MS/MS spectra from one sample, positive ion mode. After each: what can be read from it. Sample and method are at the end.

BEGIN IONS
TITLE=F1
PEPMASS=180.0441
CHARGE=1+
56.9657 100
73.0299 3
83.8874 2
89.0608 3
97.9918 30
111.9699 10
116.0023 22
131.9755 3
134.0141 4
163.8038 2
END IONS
Likely calcium adduct ion: CaC6H10N3O+. Elutes at 4.8 min.

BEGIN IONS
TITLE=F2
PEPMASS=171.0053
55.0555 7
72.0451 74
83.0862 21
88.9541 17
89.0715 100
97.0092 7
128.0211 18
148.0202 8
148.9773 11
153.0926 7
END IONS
No confident match or formula. Elutes at 4.8 min.

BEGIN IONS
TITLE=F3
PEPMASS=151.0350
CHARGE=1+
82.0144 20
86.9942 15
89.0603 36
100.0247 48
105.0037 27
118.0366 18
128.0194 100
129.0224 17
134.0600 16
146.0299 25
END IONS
Likely magnesium adduct ion: MgC5H7N2O2+. Elutes at 4.9 min.

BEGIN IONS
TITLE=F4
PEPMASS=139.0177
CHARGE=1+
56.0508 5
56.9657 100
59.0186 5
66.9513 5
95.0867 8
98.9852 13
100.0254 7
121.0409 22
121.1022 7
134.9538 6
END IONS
Likely calcium adduct ion: CaC4H7N2O+. A better scan would help confirm this. Elutes at 4.9 min.

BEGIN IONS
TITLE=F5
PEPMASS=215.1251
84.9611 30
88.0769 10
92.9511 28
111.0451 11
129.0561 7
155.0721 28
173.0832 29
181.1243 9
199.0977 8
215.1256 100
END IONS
No annotation. Elutes at 4.9 min.

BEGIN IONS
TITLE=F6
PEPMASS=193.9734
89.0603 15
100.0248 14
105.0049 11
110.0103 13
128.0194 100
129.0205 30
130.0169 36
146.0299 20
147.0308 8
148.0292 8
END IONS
Unassigned. Elutes at 4.9 min.

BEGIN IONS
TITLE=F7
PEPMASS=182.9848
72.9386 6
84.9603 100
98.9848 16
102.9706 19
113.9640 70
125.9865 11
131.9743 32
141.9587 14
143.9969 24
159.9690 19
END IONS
Reads as inorganic or metal-containing ion. A better scan would help confirm this. Elutes at 4.9 min.

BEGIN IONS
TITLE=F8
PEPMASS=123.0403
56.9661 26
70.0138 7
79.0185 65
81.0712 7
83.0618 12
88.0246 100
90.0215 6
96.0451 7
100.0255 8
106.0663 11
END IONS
Unassigned. Elutes at 4.9 min.

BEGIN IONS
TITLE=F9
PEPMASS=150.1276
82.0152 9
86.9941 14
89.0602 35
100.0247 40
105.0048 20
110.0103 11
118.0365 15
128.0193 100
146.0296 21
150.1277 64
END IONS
Ion formula probably C10H16N+. This spectrum alone may not be enough to confirm it. Some main peaks are unassigned, so the spectrum may be mixed. Elutes at 4.9 min.

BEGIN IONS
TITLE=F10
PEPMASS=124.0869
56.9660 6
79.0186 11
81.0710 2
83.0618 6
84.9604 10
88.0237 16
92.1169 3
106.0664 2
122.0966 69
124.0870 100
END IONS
Fragments with one fitting formula: 83.0618 C4H7N2+. Elutes at 5.0 min.

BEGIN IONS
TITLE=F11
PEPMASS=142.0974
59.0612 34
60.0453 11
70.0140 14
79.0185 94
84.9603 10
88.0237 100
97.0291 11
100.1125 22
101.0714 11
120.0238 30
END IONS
Likely formula C6H11N3O ([M+H]+, ion C6H12N3O+). Some main peaks are unassigned, so the spectrum may be mixed. Elutes at 5.0 min.

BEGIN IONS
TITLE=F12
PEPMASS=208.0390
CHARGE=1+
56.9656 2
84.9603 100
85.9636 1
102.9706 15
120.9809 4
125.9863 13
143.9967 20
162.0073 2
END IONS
Likely calcium adduct ion: CaC7H10N3O2+. Elutes at 5.0 min.

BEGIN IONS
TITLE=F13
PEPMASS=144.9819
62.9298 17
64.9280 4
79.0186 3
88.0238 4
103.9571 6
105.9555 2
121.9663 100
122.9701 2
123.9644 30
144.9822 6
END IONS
Reads as inorganic or metal-containing ion. Elutes at 5.0 min.

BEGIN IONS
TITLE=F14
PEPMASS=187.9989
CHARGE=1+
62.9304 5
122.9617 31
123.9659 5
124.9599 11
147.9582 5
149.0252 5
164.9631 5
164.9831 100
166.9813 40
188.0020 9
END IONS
Reads as inorganic or metal-containing ion. Elutes at 5.0 min.

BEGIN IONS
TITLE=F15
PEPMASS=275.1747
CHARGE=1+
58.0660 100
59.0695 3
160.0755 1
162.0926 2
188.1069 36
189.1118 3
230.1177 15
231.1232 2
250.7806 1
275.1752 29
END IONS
Likely formula C16H22N2O2 ([M+H]+, ion C16H23N2O2+). Likely class: Indoles and derivatives. A better scan would help confirm this. Elutes at 5.1 min.
Fragment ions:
  58.0660 = C3H8N+
  188.1069 = C12H14NO+ (C4H9NO lost)
  230.1177 = C14H16NO2+ (C2H7N lost)
  275.1752 = C16H23N2O2+ (precursor)

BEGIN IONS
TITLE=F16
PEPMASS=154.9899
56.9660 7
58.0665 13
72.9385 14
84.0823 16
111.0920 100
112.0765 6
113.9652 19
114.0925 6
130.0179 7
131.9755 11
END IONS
Unknown. Elutes at 5.1 min.

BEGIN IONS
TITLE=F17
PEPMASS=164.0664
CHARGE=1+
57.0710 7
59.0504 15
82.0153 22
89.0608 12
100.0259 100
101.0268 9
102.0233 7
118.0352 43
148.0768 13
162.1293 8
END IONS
Likely magnesium adduct ion: MgC6H10N3O+. A better scan would help confirm this. Elutes at 5.1 min.

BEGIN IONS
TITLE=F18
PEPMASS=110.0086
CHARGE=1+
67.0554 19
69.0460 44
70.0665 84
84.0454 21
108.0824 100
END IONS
Unknown. Elutes at 5.1 min.

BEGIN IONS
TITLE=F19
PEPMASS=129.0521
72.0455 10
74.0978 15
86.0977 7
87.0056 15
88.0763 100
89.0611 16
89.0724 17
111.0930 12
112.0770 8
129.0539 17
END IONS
Mass differences fit C3H6 to 87.0056. Fragments with one fitting formula: 89.0611 C4H9O2+. Often a marker: 89.0611 (polyethylene glycol unit); isomers are possible. Elutes at 5.1 min.

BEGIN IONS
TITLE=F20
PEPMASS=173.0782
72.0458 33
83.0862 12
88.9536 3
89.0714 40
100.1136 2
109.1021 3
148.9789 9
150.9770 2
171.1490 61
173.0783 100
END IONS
No confident match or formula. Elutes at 5.2 min.

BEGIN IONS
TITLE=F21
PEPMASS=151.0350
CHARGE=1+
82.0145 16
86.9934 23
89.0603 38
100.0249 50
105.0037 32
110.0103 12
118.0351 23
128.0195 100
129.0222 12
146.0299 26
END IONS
Likely magnesium adduct ion: MgC5H7N2O2+. Elutes at 5.2 min.

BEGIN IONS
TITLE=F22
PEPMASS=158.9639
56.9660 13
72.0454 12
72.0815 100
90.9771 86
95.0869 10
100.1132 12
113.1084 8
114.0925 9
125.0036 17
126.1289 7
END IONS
No confident match or formula. Elutes at 5.2 min.

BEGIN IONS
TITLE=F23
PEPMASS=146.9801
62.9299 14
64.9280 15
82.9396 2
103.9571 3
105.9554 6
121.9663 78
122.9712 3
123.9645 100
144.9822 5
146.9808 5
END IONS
Reads as inorganic or metal-containing ion. Elutes at 5.2 min.

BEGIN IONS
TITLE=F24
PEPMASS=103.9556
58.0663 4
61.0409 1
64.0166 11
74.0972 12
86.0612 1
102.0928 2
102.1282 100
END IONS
No confident match or formula. Elutes at 5.2 min.

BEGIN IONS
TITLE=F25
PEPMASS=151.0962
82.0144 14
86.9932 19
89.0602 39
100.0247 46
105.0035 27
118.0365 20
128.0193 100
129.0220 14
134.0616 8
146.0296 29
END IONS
The ion is C6H15O4+. Some main peaks are unassigned, so the spectrum may be mixed. Elutes at 5.3 min.

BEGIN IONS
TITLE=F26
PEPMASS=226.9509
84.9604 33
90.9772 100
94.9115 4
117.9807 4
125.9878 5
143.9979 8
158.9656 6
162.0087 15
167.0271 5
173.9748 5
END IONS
Reads as inorganic or metal-containing ion. Elutes at 5.3 min.

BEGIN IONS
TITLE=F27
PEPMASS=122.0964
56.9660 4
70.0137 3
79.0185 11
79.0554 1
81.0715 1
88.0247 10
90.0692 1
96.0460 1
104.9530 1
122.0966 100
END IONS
The ion is C8H12N+. A better scan would help confirm this. Elutes at 5.3 min.

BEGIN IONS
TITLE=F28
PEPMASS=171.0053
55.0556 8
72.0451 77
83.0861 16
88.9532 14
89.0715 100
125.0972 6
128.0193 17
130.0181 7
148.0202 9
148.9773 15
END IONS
Not annotated. Elutes at 5.4 min.

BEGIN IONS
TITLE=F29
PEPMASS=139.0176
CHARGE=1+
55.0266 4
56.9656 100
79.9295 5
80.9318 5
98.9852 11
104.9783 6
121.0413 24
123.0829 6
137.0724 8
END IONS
Likely calcium adduct ion: CaC4H7N2O+. A better scan would help confirm this. Elutes at 5.4 min.

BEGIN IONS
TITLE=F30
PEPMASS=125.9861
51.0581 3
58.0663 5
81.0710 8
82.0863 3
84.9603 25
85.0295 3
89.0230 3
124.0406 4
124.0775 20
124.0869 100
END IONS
Not annotated. Elutes at 5.4 min.

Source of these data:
Source given for the study: Law enforcement seizures, Powder
Preparation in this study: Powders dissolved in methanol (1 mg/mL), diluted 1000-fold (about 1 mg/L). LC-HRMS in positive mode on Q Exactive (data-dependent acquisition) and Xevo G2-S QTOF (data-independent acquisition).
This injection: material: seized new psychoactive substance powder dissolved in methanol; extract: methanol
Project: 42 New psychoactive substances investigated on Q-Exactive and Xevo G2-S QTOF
